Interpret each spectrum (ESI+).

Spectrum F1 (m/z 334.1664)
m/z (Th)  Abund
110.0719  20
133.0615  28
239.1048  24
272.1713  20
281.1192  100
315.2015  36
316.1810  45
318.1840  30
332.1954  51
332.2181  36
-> Composition C18H24NO5+; not identified further. This scan alone may not settle the call. Some main peaks are unassigned, so the spectrum may be mixed. Elutes at 3.3 min.

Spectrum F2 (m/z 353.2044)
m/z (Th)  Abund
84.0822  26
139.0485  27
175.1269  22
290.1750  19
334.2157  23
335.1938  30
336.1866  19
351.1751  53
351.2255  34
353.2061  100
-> Formula: undetermined. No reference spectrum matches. Elutes at 3.3 min.

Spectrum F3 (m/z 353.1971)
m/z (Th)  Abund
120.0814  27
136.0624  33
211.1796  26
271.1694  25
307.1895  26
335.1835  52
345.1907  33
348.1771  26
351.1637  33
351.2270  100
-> Mass differences fit CH2O2 to 307.1895. Formula: undetermined. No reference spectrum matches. Elutes at 3.4 min.

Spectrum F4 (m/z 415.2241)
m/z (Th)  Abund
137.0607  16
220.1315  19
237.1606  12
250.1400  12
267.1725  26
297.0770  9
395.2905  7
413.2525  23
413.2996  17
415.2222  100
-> Ion formula probably C23H31N2O5+. Elutes at 3.4 min.

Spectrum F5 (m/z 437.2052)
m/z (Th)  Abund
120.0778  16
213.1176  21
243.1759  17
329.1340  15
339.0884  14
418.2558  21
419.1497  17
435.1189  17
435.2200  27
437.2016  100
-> Ion formula probably C23H30N2NaO5+. This ion alone may not settle the call. Elutes at 3.4 min.

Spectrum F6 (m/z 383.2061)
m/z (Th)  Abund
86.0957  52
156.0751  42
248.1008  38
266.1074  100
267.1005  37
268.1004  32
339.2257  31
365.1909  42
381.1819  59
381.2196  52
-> Low-mass fragments fit 86.0957 C5H12N+. Possible markers: 86.0957 (leucine or isoleucine immonium). Formula: undetermined. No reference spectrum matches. Elutes at 3.4 min.

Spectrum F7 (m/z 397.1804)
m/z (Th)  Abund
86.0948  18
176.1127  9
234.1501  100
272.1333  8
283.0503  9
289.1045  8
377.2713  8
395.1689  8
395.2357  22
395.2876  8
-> Ion formula probably C19H29N2O5S+. This scan alone may not settle the call. Elutes at 3.4 min.

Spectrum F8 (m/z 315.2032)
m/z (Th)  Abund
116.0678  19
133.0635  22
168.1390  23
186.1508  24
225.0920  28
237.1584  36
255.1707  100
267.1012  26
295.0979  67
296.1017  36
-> Formula: undetermined. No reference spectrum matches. Elutes at 3.4 min.

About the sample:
Species: Mus musculus
Mass spectrometer: maXis
Study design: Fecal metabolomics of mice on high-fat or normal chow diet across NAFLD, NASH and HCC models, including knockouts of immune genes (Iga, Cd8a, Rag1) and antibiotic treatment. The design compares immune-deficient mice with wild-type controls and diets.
Sample: material: feces; time: 6 months; extract: ethanol-water (9:1); health: no IgA; genotype: Iga knockout; treatment: normal chow diet; antibiotics: none; method: reverse phase C18, ESI positive, maXis Impact HD; strain: C57Bl/6
Title: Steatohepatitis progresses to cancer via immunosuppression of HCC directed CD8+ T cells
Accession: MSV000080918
